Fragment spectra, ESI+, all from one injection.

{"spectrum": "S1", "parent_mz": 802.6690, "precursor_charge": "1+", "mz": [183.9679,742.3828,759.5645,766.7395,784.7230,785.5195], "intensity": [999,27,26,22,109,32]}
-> Ion formula probably C46H93NO7P+. A better scan would help confirm this. Much of the strong signal is not assigned to this ion. RT = 78.9 min

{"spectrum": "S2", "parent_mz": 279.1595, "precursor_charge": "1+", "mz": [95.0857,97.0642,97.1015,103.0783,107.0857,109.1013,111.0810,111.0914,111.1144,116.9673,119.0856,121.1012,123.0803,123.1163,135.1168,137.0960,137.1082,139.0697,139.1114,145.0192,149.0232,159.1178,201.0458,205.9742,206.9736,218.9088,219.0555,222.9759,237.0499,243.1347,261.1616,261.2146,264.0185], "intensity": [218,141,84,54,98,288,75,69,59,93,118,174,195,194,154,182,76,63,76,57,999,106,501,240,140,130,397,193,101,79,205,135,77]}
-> Ion C16H23O4+, likely [M+H]+ of C16H22O4; structure open. Likely class: Benzene and substituted derivatives. RT = 78.8 min.
Assigned peaks: 95.0857 C7H11+ loss of C9H12O4; 97.0642 C6H9O+ loss of C10H14O3; 97.1015 C7H13+ loss of C9H10O4; 107.0857 C8H11+ loss of C8H12O4; 109.1013 C8H13+ loss of C8H10O4; 111.0810 C7H11O+ loss of C9H12O3; 119.0856 C9H11+ loss of C7H12O4; 121.1012 C9H13+ loss of C7H10O4; 123.0803 C8H11O+ loss of C8H12O3; 123.1163 C9H15+ loss of C7H8O4; 135.1168 C10H15+ loss of C6H8O4; 137.0960 C9H13O+ loss of C7H10O3; 139.1114 C9H15O+ loss of C7H8O3; 149.0232 C8H5O3+ loss of C8H18O
Ranked candidates for C16H22O4 [M+H]+: Dibutyl phthalate, CCCCOC(=O)c1ccccc1C(=O)OCCCC, p=0.30; Diisobutyl phthalate, CC(C)COC(=O)c1ccccc1C(=O)OCC(C)C, p=0.07; not listed, p=0.63

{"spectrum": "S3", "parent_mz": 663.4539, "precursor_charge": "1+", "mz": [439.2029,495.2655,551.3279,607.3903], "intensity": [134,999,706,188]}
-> [M+H]+ of C42H63O4P, probably Tris(2,4-di-tert-butylphenyl)phosphate, CC(C)(C)c1ccc(OP(=O)(Oc2ccc(C(C)(C)C)cc2C(C)(C)C)Oc2ccc(C(C)(C)C)cc2C(C)(C)C)c(C(C)(C)C)c1. Likely class: Organic phosphoric acids and derivatives. RT = 78.7 min.
Assigned peaks: 439.2029 C26H32O4P+; 495.2655 C30H40O4P+ loss of C12H24; 551.3279 C34H48O4P+ loss of C8H16; 607.3903 C38H56O4P+ loss of C4H8
Ranked candidates for C42H63O4P [M+H]+: Tris(2,4-di-tert-butylphenyl)phosphate, CC(C)(C)c1ccc(OP(=O)(Oc2ccc(C(C)(C)C)cc2C(C)(C)C)Oc2ccc(C(C)(C)C)cc2C(C)(C)C)c(C(C)(C)C)c1, p=0.80; tris(3,5-ditert-butylphenyl) phosphate, CC(C)(C)c1cc(OP(=O)(Oc2cc(C(C)(C)C)cc(C(C)(C)C)c2)Oc2cc(C(C)(C)C)cc(C(C)(C)C)c2)cc(C(C)(C)C)c1, p=0.04; not listed, p=0.16

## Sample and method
Organism or sample type: Homo sapiens
Mass spectrometer: LTQ Orbitrap Velos
Treatment: pandemic H1N1 influenza virus (Cal04)
Strain: Calu-3
Time: 24 h
Material: cultured lung cells, lipid extract
Extract: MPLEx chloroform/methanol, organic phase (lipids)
Method: lipidomics LC-MS/MS, positive mode, C18 column, LTQ Orbitrap Velos
Project: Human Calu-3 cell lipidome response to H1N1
Tags: omics, lipidomics, H7N9
